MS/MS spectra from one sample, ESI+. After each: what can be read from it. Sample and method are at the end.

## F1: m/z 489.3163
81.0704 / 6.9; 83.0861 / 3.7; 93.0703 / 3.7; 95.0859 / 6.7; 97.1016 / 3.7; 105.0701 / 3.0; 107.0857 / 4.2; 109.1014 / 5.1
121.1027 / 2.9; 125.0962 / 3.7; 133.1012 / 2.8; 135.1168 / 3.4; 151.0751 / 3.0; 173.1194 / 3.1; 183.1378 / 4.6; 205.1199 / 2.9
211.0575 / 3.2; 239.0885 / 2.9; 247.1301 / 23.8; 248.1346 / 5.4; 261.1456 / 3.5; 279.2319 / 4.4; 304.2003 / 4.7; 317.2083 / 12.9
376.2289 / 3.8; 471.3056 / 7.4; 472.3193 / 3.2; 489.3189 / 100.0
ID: Losses from the precursor: H2O to 471.3056. Tentative formulas, best first: C24H45N2O8+, score 0.78. If right, neutral C24H44N2O8, [M+H]+. If C24H45N2O8+: assigned ions: 471.3056 C24H43N2O7+, 317.2083 C15H29N2O5+, 279.2319 C18H31O2+, 261.1456 C11H21N2O5+, 247.1301 C10H19N2O5+, 239.0885 C7H15N2O7+, 183.1378 C11H19O2+, 151.0751 C9H11O2+, 135.1168 C10H15+, 109.1014 C8H13+, 107.0857 C8H11+, 105.0701 C8H9+, 97.1016 C7H13+, 95.0859 C7H11+, 93.0703 C7H9+, 83.0861 C6H11+, 81.0704 C6H9+. RT = 5.3 min

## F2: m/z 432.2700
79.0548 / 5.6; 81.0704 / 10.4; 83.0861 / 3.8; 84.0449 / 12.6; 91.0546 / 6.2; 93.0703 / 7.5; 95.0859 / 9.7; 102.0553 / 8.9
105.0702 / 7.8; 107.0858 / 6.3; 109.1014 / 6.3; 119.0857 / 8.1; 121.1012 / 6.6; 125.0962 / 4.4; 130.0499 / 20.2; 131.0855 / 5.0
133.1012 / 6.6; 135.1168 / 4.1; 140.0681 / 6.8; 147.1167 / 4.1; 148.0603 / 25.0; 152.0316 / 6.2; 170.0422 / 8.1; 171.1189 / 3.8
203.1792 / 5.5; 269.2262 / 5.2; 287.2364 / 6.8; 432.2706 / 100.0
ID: C23H39NNaO5+; most likely C23H39NO5 as [M+Na]+. No structure assigned. Class: Carboxylic acids and derivatives. This ion alone may not settle the call. RT = 5.3 min.
Fragment ions: m/z 79.0548 C6H7+; m/z 81.0704 C6H9+; m/z 83.0861 C6H11+; m/z 84.0449 C4H6NO+; m/z 91.0546 C7H7+; m/z 93.0703 C7H9+; m/z 95.0859 C7H11+; m/z 102.0553 C4H8NO2+; m/z 105.0702 C8H9+; m/z 107.0858 C8H11+; m/z 109.1014 C8H13+; m/z 119.0857 C9H11+; m/z 130.0499 C5H8NO3+; m/z 131.0855 C10H11+; m/z 135.1168 C10H15+; m/z 140.0681 C5H11NNaO2+; m/z 147.1167 C11H15+; m/z 148.0603 C5H10NO4+; m/z 152.0316 C5H7NNaO3+; m/z 170.0422 C5H9NNaO4+; m/z 203.1792 C15H23+; m/z 269.2262 C20H29+ (C3H10NNaO5 lost); m/z 287.2364 C20H31O+ (C3H8NNaO4 lost); m/z 432.2706 precursor

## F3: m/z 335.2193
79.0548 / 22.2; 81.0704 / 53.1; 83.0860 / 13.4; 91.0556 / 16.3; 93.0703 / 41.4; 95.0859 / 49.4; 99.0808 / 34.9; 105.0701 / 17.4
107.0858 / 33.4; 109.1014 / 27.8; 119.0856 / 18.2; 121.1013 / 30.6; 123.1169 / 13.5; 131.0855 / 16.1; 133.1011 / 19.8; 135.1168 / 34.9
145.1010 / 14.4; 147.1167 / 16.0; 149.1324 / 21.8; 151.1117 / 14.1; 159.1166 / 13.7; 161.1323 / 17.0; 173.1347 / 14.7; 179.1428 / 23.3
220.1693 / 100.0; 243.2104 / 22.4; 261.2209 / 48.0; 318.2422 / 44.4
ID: Low-mass fragments fit 149.1324 C11H17+, 135.1168 C10H15+, 131.0855 C10H11+, 123.1169 C9H15+, 119.0856 C9H11+, 109.1014 C8H13+, 107.0858 C8H11+, 105.0701 C8H9+, 99.0808 C6H11O+, 95.0859 C7H11+, 93.0703 C7H9+, 83.0860 C6H11+, 81.0704 C6H9+, 79.0548 C6H7+. RT = 5.3 min

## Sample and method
Source given for the study: Homo sapiens
MS platform: Q Exactive
Preparation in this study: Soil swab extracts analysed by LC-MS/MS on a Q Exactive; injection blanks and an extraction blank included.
Health: post rupture
Material: soil beneath corpse left hip
Treatment: corpse decomposition
Setting: pine forest
Time: 14 days since placement
Dataset: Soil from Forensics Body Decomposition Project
